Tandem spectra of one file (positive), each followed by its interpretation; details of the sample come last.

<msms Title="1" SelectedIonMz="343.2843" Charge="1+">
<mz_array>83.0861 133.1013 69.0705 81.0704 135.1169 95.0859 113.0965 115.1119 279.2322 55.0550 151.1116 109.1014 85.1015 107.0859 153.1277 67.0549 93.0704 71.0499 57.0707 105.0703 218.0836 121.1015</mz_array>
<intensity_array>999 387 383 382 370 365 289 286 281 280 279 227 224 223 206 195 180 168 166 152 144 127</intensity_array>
<ion>"C6H11+" "C10H13+" "C5H9+" "C6H9+" "C10H15+" "C7H11+" "C7H13O+" "C7H15O+" "C18H31O2+ (loss of C2H8O2)" "C4H7+" "C10H15O+" "C8H13+" "C6H13+" "C8H11+" "C10H17O+" "C5H7+" "C7H9+" "C4H7O+" "C4H9+" "C8H9+" "" "C9H13+"</ion>
</msms>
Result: C20H39O4+; most likely C20H38O4 as [M+H]+. No structure assigned. Retention 745 s.

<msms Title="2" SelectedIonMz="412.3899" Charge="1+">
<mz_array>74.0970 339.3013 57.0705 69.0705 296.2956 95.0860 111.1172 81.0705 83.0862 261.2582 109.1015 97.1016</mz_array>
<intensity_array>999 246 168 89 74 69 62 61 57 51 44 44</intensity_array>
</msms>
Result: Candidate ion formulas, none certain: C24H50N3O2+, score 0.60. If right, neutral C24H49N3O2, [M+H]+. If C24H50N3O2+: main product ions: 339.3013 C20H39N2O2+, 296.2956 C19H38NO+, 111.1172 C8H15+, 109.1015 C8H13+, 97.1016 C7H13+, 95.0860 C7H11+, 83.0862 C6H11+, 81.0705 C6H9+, 74.0970 C4H12N+, 69.0705 C5H9+, 57.0705 C4H9+. Retention 746 s.

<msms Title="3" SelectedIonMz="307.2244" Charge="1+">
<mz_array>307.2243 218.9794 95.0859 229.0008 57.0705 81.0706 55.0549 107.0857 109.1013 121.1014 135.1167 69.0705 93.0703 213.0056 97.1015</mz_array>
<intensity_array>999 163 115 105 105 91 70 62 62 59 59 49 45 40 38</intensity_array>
<ion>"C17H32NaO3+ precursor" "" "C7H11+" "" "C4H9+" "C6H9+" "C4H7+" "C8H11+" "C8H13+" "C9H13+" "C10H15+" "C5H9+" "C7H9+" "" "C7H13+"</ion>
</msms>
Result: C17H32NaO3+; most likely C17H32O3 as [M+Na]+. No structure assigned. This ion alone may not settle the call. Retention 746 s.

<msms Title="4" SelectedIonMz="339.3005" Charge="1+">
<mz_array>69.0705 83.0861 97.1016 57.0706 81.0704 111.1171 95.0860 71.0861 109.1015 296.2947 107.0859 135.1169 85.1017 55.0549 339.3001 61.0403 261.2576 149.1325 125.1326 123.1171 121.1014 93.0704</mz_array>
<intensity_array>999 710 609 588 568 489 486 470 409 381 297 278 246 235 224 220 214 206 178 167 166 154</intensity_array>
<ion>"C5H9+" "C6H11+" "C7H13+" "C4H9+" "C6H9+" "C8H15+" "C7H11+" "C5H11+" "C8H13+" "" "C8H11+" "C10H15+" "C6H13+" "C4H7+" "C20H39N2O2+ precursor" "" "C19H33+ (loss of CH6N2O2)" "C11H17+" "C9H17+" "C9H15+" "C9H13+" "C7H9+"</ion>
</msms>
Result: Best ion formula, uncertain: C20H39N2O2+. Retention 746 s.

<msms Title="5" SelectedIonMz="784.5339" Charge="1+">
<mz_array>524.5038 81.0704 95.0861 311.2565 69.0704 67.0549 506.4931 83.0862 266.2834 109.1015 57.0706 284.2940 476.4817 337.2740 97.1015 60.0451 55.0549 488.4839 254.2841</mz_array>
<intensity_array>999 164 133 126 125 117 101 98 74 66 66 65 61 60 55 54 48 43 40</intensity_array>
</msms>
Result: The ion is C39H79NO12P+. Retention 747 s.

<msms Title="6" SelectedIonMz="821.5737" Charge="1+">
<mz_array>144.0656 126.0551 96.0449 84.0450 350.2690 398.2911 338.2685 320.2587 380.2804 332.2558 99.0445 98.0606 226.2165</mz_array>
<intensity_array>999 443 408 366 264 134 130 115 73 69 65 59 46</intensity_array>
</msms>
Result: Small ions: 144.0656 C6H10NO3+, 126.0551 C6H8NO2+, 99.0445 C5H7O2+, 98.0606 C5H8NO+, 96.0449 C5H6NO+, 84.0450 C4H6NO+. Possible markers: 84.0450 (glutamate or glutamine fragment). Retention 749 s.

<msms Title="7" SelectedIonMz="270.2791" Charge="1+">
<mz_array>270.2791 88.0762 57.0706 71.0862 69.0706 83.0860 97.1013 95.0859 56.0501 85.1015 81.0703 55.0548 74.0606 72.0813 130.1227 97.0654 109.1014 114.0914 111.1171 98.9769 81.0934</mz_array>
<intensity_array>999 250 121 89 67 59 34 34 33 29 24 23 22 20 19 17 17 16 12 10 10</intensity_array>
<ion>"C17H36NO+ precursor" "C4H10NO+" "C4H9+" "C5H11+" "C5H9+" "C6H11+" "C7H13+" "C7H11+" "C3H6N+" "C6H13+" "C6H9+" "C4H7+" "C3H8NO+" "C4H10N+" "C7H16NO+" "C6H9O+" "C8H13+" "C6H12NO+" "C8H15+" "" ""</ion>
</msms>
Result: [M+H]+ of C17H35NO; a weak lead is Heptadecanamide, CCCCCCCCCCCCCCCCC(N)=O or something close to it. Retention 749 s.
Ranked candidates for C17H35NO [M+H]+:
  0.53 Heptadecanamide, CCCCCCCCCCCCCCCCC(N)=O
  0.47 not listed

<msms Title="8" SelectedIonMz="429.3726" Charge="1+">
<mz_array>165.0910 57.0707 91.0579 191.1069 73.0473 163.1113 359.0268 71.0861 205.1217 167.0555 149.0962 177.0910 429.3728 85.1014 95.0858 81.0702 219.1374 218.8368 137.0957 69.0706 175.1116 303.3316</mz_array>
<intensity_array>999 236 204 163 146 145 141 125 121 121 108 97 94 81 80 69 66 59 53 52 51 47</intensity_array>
<ion>"C10H13O2+" "C4H9+" "" "C12H15O2+" "" "C11H15O+" "" "C5H11+" "" "" "C10H13O+" "C11H13O2+" "C29H49O2+ precursor" "C6H13+" "C7H11+" "C6H9+" "" "" "C9H13O+" "C5H9+" "C12H15O+" ""</ion>
</msms>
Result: Best ion formula, uncertain: C29H49O2+. Retention 751 s.
Ranked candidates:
  0.14 Cc1c(C)c2c(c(C)c1O)C=CC(C)(CCCC(C)CCCC(C)CCCC(C)C)O2 as [M+H]+
  0.09 Cc1c(C)c2c(c(C)c1O)CCC(C)(CCCC(C)CCCC(C)CCCC(C)(C)O)O2 as [M+H-H2O]+
  0.77 not listed

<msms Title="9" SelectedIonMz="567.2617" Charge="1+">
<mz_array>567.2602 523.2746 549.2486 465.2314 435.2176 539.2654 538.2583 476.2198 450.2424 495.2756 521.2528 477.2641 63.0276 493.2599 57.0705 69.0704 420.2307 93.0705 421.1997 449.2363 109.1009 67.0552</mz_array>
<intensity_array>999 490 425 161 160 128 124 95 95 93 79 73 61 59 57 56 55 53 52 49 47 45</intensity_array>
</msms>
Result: C33H35N4O5+; most likely C33H34N4O5 as [M+H]+. No structure assigned. Retention 752 s.

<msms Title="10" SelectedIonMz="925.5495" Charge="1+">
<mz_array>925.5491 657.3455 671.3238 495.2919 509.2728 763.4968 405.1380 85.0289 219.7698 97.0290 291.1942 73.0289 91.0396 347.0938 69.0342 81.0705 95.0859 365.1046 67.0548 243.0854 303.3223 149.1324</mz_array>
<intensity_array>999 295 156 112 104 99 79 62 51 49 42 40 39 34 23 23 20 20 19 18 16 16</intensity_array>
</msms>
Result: Small ions: 97.0290 C5H5O2+, 95.0859 C7H11+, 91.0396 C3H7O3+, 85.0289 C4H5O2+, 81.0705 C6H9+, 73.0289 C3H5O2+, 69.0342 C4H5O+, 67.0548 C5H7+. Retention 758 s.

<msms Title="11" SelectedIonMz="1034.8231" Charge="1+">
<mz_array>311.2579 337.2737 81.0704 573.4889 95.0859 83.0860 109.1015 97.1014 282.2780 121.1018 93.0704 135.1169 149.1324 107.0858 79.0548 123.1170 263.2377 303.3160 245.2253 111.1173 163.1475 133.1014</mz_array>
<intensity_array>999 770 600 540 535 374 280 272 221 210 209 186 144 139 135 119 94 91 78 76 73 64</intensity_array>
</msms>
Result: Small ions: 135.1169 C10H15+, 133.1014 C10H13+, 123.1170 C9H15+, 121.1018 C9H13+, 111.1173 C8H15+, 109.1015 C8H13+, 107.0858 C8H11+, 97.1014 C7H13+, 95.0859 C7H11+, 93.0704 C7H9+, 83.0860 C6H11+, 81.0704 C6H9+, 79.0548 C6H7+. Retention 764 s.

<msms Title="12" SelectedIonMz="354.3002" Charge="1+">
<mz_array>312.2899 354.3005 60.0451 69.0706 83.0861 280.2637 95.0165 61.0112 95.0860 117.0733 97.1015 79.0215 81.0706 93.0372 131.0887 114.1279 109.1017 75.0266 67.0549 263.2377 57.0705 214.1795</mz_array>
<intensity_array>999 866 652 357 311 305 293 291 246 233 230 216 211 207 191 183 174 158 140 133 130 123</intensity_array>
<ion>"C19H38NO2+ (loss of C2H2O)" "C21H40NO3+ precursor" "C2H6NO+" "C5H9+" "C6H11+" "C18H34NO+ (loss of C3H6O2)" "" "" "C7H11+" "" "C7H13+" "" "C6H9+" "" "" "C7H16N+" "C8H13+" "" "C5H7+" "C18H31O+ (loss of C3H9NO2)" "C4H9+" ""</ion>
</msms>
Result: C21H40NO3+; most likely C21H39NO3 as [M+H]+. No structure assigned. Retention 769 s.
Ranked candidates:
  0.18 methyl 10-acetamido-9-hydroxyoctadecanoate, CCCCCCCCC(NC(C)=O)C(O)CCCCCCCC(=O)OC as [M+H-H2O]+
  0.08 CCCCCCCCC1N=C(C)OC1CCCCCCCC(=O)OC as [M+H]+
  0.07 methyl 8-[(2S,3R)-1-acetyl-3-octylaziridin-2-yl]octanoate, CCCCCCCCC1C(CCCCCCCC(=O)OC)N1C(C)=O as [M+H]+
  0.06 CCCCCCCCC1OC(C)=NC1CCCCCCCC(=O)OC as [M+H]+
  0.61 not listed

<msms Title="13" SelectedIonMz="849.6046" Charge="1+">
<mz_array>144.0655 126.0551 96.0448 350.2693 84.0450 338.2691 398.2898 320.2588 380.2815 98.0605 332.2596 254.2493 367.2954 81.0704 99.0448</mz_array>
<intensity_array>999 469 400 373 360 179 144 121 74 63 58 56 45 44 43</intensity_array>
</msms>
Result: Small ions: 126.0551 C6H8NO2+, 98.0605 C5H8NO+, 96.0448 C5H6NO+, 84.0450 C4H6NO+. Possible markers: 84.0450 (glutamate or glutamine fragment). Retention 771 s.

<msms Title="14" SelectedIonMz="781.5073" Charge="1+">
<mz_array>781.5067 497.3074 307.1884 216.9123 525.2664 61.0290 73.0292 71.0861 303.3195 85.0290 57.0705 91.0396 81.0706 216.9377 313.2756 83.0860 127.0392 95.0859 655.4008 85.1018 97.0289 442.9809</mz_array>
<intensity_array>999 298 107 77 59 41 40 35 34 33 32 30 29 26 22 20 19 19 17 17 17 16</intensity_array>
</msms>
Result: Small ions: 127.0392 C6H7O3+, 97.0289 C5H5O2+, 95.0859 C7H11+, 91.0396 C3H7O3+, 85.1018 C6H13+, 85.0290 C4H5O2+, 83.0860 C6H11+, 81.0706 C6H9+, 71.0861 C5H11+, 61.0290 C2H5O2+, 57.0705 C4H9+. Retention 772 s.

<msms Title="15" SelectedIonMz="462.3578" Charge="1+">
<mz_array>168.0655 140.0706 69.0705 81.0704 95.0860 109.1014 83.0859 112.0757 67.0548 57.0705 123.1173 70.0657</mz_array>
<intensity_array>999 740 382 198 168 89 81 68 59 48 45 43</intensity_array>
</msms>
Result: Small ions: 140.0706 C7H10NO2+, 112.0757 C6H10NO+, 109.1014 C8H13+, 95.0860 C7H11+, 83.0859 C6H11+, 81.0704 C6H9+, 69.0705 C5H9+, 67.0548 C5H7+. Retention 774 s.

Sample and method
Organism or sample type: Synechococcus elongatus PCC 6301
MS platform: Q Exactive HF
Study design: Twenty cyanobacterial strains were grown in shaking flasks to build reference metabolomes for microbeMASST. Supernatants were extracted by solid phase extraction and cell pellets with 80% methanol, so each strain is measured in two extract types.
Setting: shaking flask culture
Material: cell pellet
Extract: 80% methanol
Study: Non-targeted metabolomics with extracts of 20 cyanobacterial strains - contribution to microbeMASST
